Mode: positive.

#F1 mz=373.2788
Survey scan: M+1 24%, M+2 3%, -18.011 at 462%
355.2671 999 C18H35N4O3+ (loss of H2O)
157.0952 240 C7H13N2O2+
199.1449 209
171.1118 186 C8H15N2O2+
119.0792 180 C4H11N2O2+
239.1779 164
105.0628 159
145.0945 145
213.1604 138
159.1130 136 C7H15N2O2+
133.0959 124 C5H13N2O2+
356.2737 119
143.0773 99
356.2668 97
338.2583 93
131.0796 87 C5H11N2O2+
147.1125 79 C6H15N2O2+
185.1267 73 C9H17N2O2+
159.1086 62
183.1128 58 C9H15N2O2+
223.1483 57
197.1306 57 C15H17+
169.0950 57 C8H13N2O2+
319.2430 57
357.2702 54
214.1593 54 C15H20N+
227.1758 52
95.0791 52
Call: Tentative composition C18H37N4O4+. This spectrum alone may not be enough to confirm it. Observed at 598 s. Collision energy 15.

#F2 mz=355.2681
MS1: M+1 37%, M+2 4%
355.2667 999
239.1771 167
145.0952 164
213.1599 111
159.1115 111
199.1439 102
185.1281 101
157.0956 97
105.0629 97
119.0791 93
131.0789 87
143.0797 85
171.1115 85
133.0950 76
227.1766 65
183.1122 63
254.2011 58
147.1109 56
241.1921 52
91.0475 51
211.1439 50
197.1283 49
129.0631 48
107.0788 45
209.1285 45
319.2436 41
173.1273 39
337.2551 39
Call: Formula candidates: C18H35N4O3+ (76% of fragment height). Top candidate: [M+H]+ of C18H34N4O3. Assuming C18H35N4O3+: fragment formulas: 337.2551 C18H33N4O2+, 241.1921 C13H25N2O2+, 239.1771 C13H23N2O2+, 213.1599 C11H21N2O2+, 211.1439 C11H19N2O2+, 209.1285 C11H17N2O2+, 199.1439 C10H19N2O2+, 197.1283 C10H17N2O2+, 185.1281 C9H17N2O2+, 183.1122 C9H15N2O2+, 173.1273 C8H17N2O2+, 171.1115 C8H15N2O2+, 159.1115 C7H15N2O2+, 157.0956 C7H13N2O2+, 147.1109 C6H15N2O2+, 145.0952 C6H13N2O2+, 143.0797 C6H11N2O2+, 133.0950 C5H13N2O2+. Neutral losses: H2O to 337.2551, 2 H2O to 319.2436. Observed at 594 s. Collision energy 15.

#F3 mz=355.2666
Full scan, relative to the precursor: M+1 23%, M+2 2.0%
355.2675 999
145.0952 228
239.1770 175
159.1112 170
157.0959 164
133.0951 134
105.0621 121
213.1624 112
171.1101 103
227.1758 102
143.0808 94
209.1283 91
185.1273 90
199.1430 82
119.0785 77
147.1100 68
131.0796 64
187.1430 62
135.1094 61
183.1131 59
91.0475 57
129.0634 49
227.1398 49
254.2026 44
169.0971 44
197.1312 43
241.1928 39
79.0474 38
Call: Formula candidates: C18H35N4O3+ (78% of fragment height). Observed at 600 s. Collision energy 15.

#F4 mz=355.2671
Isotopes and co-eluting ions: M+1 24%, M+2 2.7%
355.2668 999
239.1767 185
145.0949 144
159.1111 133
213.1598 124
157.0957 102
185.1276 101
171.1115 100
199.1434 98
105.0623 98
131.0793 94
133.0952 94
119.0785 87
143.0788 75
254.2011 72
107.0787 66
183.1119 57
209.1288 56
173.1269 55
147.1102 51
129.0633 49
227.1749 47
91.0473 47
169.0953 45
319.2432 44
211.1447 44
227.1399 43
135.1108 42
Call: Neutral losses: 2 H2O to 319.2432. Observed at 596 s. Collision energy 15.

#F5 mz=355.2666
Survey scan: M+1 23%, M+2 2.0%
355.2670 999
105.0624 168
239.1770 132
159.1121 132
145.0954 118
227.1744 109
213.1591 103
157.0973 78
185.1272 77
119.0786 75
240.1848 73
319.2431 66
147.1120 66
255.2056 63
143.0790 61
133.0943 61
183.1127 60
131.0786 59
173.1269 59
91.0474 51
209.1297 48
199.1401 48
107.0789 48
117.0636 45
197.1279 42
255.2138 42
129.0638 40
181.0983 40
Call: Neutral losses: 2 H2O to 319.2431. Observed at 601 s. Collision energy 15.

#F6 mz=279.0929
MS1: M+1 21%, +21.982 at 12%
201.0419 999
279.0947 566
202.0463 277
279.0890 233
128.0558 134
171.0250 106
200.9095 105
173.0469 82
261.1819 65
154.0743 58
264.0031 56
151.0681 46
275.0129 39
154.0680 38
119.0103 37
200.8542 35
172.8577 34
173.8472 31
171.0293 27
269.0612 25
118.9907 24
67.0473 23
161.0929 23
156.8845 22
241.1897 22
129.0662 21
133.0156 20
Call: [M+H]+ of C18H15OP, probably Triphenylphosphine oxide, O=P(c1ccccc1)(c1ccccc1)c1ccccc1. Much of the strong signal is not assigned to this ion. Observed at 601 s. Collision energy 15.

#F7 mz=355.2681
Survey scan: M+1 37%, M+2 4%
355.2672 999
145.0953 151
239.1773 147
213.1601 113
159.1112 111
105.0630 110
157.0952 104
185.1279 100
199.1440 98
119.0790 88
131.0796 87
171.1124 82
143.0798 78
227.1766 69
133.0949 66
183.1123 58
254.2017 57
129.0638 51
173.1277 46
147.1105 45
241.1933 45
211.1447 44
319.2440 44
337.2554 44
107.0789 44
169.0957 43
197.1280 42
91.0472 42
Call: Formula candidates: C18H35N4O3+ (81% of fragment height). Top candidate: [M+H]+ of C18H34N4O3. Assuming C18H35N4O3+: fragment formulas: 337.2554 C18H33N4O2+, 239.1773 C13H23N2O2+, 213.1601 C11H21N2O2+, 211.1447 C11H19N2O2+, 199.1440 C10H19N2O2+, 197.1280 C10H17N2O2+, 185.1279 C9H17N2O2+, 183.1123 C9H15N2O2+, 173.1277 C8H17N2O2+, 171.1124 C8H15N2O2+, 169.0957 C8H13N2O2+, 159.1112 C7H15N2O2+, 157.0952 C7H13N2O2+, 147.1105 C6H15N2O2+, 145.0953 C6H13N2O2+, 143.0798 C6H11N2O2+, 133.0949 C5H13N2O2+, 131.0796 C5H11N2O2+, 129.0638 C5H9N2O2+. Neutral losses: H2O to 337.2554, 2 H2O to 319.2440. Observed at 595 s. Collision energy 15.

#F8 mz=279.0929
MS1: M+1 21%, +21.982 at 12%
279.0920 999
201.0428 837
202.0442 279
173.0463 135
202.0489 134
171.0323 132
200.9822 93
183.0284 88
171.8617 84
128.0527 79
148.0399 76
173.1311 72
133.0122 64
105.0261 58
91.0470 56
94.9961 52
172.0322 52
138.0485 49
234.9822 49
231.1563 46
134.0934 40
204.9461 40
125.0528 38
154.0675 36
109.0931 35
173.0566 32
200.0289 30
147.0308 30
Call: Ion formula C18H16OP+; adduct and structure open. Much of the strong signal is not assigned to this ion. Observed at 601 s. Collision energy 15.

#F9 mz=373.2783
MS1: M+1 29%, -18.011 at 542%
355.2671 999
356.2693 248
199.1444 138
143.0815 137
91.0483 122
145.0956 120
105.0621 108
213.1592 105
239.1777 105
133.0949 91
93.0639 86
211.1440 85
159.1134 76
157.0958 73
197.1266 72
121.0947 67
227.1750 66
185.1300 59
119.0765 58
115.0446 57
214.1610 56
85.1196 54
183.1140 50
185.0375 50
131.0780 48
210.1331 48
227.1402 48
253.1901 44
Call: Formula candidates: C18H37N4O4+ (72% of fragment height). Neutral losses: H2O to 355.2671. Observed at 600 s. Collision energy 15.

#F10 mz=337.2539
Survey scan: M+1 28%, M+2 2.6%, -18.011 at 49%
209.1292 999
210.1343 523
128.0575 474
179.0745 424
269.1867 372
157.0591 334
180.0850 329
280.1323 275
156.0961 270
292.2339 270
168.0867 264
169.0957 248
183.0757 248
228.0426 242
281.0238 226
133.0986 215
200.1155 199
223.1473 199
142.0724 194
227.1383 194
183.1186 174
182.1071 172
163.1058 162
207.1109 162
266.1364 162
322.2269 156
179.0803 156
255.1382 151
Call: Neutral losses: CH3NO to 292.2339. Observed at 599 s. Collision energy 15.

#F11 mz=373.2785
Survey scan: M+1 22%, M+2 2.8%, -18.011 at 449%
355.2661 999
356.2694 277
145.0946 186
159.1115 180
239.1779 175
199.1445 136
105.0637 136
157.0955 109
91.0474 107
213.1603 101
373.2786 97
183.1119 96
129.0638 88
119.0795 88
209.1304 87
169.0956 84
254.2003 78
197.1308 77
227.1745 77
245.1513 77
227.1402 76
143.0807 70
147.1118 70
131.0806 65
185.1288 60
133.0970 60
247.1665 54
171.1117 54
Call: Formula candidates: C18H37N4O4+ (73% of fragment height). Neutral losses: H2O to 355.2661. Observed at 597 s. Collision energy 15.

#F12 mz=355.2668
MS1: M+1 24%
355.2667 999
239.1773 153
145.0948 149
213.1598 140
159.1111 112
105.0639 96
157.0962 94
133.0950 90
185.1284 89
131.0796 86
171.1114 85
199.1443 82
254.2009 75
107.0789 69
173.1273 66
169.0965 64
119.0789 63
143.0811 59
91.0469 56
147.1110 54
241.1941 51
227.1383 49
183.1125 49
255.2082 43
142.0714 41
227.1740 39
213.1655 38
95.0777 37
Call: Formula candidates: C18H35N4O3+ (78% of fragment height). Observed at 598 s. Collision energy 15.

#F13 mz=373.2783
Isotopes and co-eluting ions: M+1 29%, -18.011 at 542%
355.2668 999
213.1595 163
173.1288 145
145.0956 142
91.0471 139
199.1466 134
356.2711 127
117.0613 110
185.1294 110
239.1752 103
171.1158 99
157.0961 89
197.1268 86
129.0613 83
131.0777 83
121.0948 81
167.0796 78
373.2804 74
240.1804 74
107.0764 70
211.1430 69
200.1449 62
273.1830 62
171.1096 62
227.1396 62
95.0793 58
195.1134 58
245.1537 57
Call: Formula candidates: C18H37N4O4+ (73% of fragment height). Neutral losses: H2O to 355.2668. Observed at 601 s. Collision energy 15.

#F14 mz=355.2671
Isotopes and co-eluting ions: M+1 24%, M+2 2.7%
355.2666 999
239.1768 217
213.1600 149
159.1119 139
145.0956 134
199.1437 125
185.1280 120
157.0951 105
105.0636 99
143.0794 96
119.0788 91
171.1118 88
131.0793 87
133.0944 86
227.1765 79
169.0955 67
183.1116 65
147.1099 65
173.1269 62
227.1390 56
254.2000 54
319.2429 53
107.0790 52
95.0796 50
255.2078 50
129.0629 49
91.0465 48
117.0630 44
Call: Formula candidates: C18H35N4O3+ (86% of fragment height). Top candidate: [M+H]+ of C18H34N4O3. Assuming C18H35N4O3+: fragments: 255.2078 C14H27N2O2+, 239.1768 C13H23N2O2+, 227.1390 C11H19N2O3+, 213.1600 C11H21N2O2+, 199.1437 C10H19N2O2+, 185.1280 C9H17N2O2+, 183.1116 C9H15N2O2+, 173.1269 C8H17N2O2+, 171.1118 C8H15N2O2+, 169.0955 C8H13N2O2+, 159.1119 C7H15N2O2+, 157.0951 C7H13N2O2+, 145.0956 C6H13N2O2+, 143.0794 C6H11N2O2+, 131.0793 C5H11N2O2+, 105.0636 C3H9N2O2+. Neutral losses: 2 H2O to 319.2429. Observed at 597 s. Collision energy 15.

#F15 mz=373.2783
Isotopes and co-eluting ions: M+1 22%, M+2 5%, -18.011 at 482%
355.2664 999 C18H35N4O3+ (loss of H2O)
159.1096 316
129.0637 240 C5H9N2O2+
239.1773 224
117.0626 194
145.0954 159 C6H13N2O2+
337.2568 151 C18H33N4O2+ (loss of 2 H2O)
185.1276 148 C9H17N2O2+
213.1620 140 C16H21+
227.1766 138
356.2623 132
119.0790 130
356.2709 128
131.0806 119 C5H11N2O2+
199.1469 118 C15H19+
240.1814 112
143.0796 105 C6H11N2O2+
133.0975 105 C5H13N2O2+
213.1567 102 C11H21N2O2+
373.2733 98
91.0463 94
93.0627 86
157.0926 78
147.1104 75 C6H15N2O2+
169.0944 67
209.1327 67
199.1402 66
155.0771 65
Call: Tentative composition C18H37N4O4+. This spectrum alone may not be enough to confirm it. Observed at 602 s. Collision energy 15.

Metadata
Mass spectrometer: Waters SYNAPT G2-S
